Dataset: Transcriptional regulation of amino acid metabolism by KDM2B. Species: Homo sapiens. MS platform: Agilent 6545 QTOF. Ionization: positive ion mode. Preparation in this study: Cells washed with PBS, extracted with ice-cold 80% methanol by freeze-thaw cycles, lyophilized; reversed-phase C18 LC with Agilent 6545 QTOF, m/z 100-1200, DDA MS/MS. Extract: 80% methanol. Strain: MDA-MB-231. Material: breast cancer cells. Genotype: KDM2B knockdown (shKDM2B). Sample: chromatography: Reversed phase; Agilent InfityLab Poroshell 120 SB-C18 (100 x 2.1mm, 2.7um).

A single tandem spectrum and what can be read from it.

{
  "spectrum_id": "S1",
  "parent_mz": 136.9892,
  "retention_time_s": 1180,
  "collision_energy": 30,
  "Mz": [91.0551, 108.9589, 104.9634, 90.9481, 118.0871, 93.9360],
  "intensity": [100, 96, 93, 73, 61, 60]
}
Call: Likely inorganic or metal-containing ion. A better scan would help confirm this. Estimated probability 0.78.
